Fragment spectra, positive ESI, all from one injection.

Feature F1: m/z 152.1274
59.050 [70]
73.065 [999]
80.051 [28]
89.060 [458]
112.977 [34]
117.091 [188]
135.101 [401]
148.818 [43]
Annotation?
[M+NH4]+ of C6H14O3, probably 2-(2-Ethoxyethoxy)ethanol, CCOCCOCCO. Likely class: Organooxygen compounds. RT = 11.4 min.
Peak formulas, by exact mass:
- m/z 135.101 C6H15O3+ (loss of NH3)
- m/z 117.091 C6H13O2+ (loss of H2O + NH3)
- m/z 89.060 C4H9O2+ (loss of C2H9NO)
- m/z 73.065 C4H9O+ from *CCOCC
- m/z 59.050 C3H7O+ (loss of C3H11NO2)
Ranked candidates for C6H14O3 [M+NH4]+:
- 2-(2-Ethoxyethoxy)ethanol, CCOCCOCCO 0.81
- something else 0.19

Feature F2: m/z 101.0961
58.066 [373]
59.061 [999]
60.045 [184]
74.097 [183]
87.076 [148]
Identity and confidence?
Best ion formula, uncertain: C6H13O+. A better scan would help confirm this. Much of the strong signal is not assigned to this ion. RT = 11.4 min

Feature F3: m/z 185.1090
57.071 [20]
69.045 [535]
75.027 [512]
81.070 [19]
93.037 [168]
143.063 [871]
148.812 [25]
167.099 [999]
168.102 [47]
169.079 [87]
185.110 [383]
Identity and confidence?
Mass differences fit H2O to 167.099, C3H6 to 143.063. No confident formula. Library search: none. RT = 11.4 min

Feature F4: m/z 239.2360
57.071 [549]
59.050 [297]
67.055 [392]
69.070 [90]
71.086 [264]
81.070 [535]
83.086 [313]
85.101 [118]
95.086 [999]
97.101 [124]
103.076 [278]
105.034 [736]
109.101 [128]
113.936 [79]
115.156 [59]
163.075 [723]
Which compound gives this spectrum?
A weak lead: FA 16:0, C16H32O2, [M+H-H2O]+. RT = 11.5 min.
Peak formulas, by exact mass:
- m/z 109.101 C8H13+
- m/z 97.101 C7H13+
- m/z 95.086 C7H11+
- m/z 85.101 C6H13+
- m/z 83.086 C6H11+
- m/z 81.070 C6H9+
- m/z 71.086 C5H11+
- m/z 69.070 C5H9+
- m/z 67.055 C5H7+
- m/z 59.050 C3H7O+
- m/z 57.071 C4H9+

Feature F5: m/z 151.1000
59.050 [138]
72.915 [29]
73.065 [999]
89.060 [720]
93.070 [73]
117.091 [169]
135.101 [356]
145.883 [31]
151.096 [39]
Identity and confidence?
Low-mass fragments fit 93.070 C7H9+. No confident formula. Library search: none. RT = 11.5 min

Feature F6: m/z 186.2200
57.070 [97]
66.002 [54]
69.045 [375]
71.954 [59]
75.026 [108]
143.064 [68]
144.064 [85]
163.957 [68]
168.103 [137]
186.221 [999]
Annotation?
Composition C12H28N+; not identified further. A better scan would help confirm this. RT = 11.5 min

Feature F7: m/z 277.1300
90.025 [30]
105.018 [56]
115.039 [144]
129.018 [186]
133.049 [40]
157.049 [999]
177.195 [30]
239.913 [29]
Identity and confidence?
Low-mass fragments fit 115.039 C5H7O3+, 105.018 C3H5O4+. No confident formula. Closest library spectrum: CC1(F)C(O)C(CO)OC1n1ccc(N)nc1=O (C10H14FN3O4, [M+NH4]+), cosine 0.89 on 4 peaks; too weak to name it. RT = 11.5 min

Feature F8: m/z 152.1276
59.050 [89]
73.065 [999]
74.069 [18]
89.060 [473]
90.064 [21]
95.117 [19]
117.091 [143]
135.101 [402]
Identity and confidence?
[M+NH4]+ of C6H14O3, probably 2-(2-Ethoxyethoxy)ethanol, CCOCCOCCO. Likely class: Organooxygen compounds. RT = 11.5 min.
Peak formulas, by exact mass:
- m/z 135.101 C6H15O3+ (loss of NH3)
- m/z 117.091 C6H13O2+ (loss of H2O + NH3)
- m/z 89.060 C4H9O2+ (loss of C2H9NO)
- m/z 73.065 C4H9O+ from *CCOCC
- m/z 59.050 C3H7O+ (loss of C3H11NO2)
Ranked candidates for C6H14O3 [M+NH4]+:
- 2-(2-Ethoxyethoxy)ethanol, CCOCCOCCO 0.81
- something else 0.19

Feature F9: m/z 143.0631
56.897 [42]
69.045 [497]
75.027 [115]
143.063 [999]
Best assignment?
C6H11N2S+; most likely C6H10N2S as [M+H]+. No structure assigned. RT = 11.5 min.
Peak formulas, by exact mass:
- m/z 143.063 C6H11N2S+ precursor
- m/z 75.027 C3H7S+ (loss of C3H4N2)
- m/z 69.045 C3H5N2+ (loss of C3H6S)
Ranked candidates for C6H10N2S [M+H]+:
- 2-pyrazol-1-ylpropane-2-thiol, CC(C)(S)n1cccn1 0.14
- 3-imidazol-1-ylpropane-1-thiol, SCCCn1ccnc1 0.06
- 1-imidazol-1-ylpropane-2-thiol, CC(S)Cn1ccnc1 0.05
- something else 0.75

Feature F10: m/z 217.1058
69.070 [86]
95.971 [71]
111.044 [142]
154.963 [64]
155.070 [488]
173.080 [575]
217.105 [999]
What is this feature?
Ranked ion formulas (unconfirmed): C10H17O5+ (score 0.57, explains 80%). Top candidate: [M+H]+ of C10H16O5. Assuming C10H17O5+: fragments: 173.080 C8H13O4+, 155.070 C8H11O3+, 111.044 C6H7O2+, 69.070 C5H9+. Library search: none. RT = 11.6 min

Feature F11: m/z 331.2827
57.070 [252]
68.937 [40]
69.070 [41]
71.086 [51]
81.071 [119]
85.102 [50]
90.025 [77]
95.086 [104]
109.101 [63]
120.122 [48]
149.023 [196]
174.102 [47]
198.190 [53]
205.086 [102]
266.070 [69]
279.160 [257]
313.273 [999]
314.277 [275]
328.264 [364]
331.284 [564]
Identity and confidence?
A weak lead: MG 16:0, C19H38O4, [M+H]+. RT = 11.6 min.
Peak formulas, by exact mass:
- m/z 331.284 C19H39O4+ precursor
- m/z 313.273 C19H37O3+ (loss of H2O)
- m/z 109.101 C8H13+
- m/z 95.086 C7H11+
- m/z 85.102 C6H13+
- m/z 81.071 C6H9+
- m/z 71.086 C5H11+
- m/z 69.070 C5H9+
- m/z 57.070 C4H9+

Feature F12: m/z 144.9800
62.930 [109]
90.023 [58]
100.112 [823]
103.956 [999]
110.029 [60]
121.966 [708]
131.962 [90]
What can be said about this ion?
Likely inorganic or metal-containing ion. RT = 11.6 min

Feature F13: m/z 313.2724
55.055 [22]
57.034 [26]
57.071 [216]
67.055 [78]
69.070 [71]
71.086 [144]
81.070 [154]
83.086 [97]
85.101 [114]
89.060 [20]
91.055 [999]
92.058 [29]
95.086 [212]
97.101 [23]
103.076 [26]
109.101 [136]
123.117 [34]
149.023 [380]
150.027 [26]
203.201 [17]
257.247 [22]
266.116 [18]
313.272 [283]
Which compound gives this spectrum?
A weak lead: MG 16:0, C19H38O4, [M+H-H2O]+. RT = 11.6 min.
Peak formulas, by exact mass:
- m/z 313.272 C19H37O3+ precursor
- m/z 109.101 C8H13+
- m/z 95.086 C7H11+
- m/z 91.055 C7H7+
- m/z 85.101 C6H13+
- m/z 83.086 C6H11+
- m/z 81.070 C6H9+
- m/z 71.086 C5H11+
- m/z 69.070 C5H9+
- m/z 67.055 C5H7+
- m/z 57.071 C4H9+

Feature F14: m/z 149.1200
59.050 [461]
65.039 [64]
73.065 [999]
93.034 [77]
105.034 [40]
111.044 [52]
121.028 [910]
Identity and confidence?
No confident formula. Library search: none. RT = 11.6 min

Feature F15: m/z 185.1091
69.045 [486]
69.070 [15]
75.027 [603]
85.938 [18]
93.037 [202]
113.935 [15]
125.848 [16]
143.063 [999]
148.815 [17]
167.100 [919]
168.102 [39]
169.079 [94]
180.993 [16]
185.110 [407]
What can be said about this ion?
Mass differences fit H2O to 167.100, C3H6 to 143.063. No confident formula. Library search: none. RT = 11.6 min

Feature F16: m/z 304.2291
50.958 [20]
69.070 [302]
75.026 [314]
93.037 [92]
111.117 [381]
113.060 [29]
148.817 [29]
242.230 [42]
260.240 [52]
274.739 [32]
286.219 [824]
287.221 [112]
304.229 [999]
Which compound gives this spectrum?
Mass differences fit H2O to 286.219. Ranked ion formulas (unconfirmed): C16H34NO2S+ (score 0.53, explains 76%). Top candidate: [M+H]+ of C16H33NO2S. Assuming C16H34NO2S+: fragments: 286.219 C16H32NOS+, 260.240 C15H34NS+, 111.117 C8H15+, 93.037 C3H9OS+, 75.026 C3H7S+, 69.070 C5H9+. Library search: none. RT = 11.7 min

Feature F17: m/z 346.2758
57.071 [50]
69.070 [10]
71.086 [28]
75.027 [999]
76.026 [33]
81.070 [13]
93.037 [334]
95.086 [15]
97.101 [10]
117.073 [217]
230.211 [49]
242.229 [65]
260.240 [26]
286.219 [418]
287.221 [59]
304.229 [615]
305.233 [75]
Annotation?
Mass differences fit C3H6 to 304.229. Ranked ion formulas (unconfirmed): C19H40NO2S+ (score 0.11, explains 83%). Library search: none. RT = 11.7 min

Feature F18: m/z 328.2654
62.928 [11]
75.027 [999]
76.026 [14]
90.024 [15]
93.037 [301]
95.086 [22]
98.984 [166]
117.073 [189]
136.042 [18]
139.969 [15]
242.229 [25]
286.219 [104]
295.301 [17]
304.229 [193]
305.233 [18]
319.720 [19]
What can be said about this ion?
Mass differences fit C3H6 to 286.219. Ranked ion formulas (unconfirmed): C19H38NOS+ (score 0.17, explains 55%). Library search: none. RT = 11.8 min

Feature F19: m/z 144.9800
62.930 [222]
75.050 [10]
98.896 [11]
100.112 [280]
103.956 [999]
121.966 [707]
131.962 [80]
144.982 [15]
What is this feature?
Likely inorganic or metal-containing ion. RT = 11.8 min

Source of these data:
Organisms in the study include: Bacteria, Fungi
Instrument: Q Exactive Plus
Material: building material coupon swab
Setting: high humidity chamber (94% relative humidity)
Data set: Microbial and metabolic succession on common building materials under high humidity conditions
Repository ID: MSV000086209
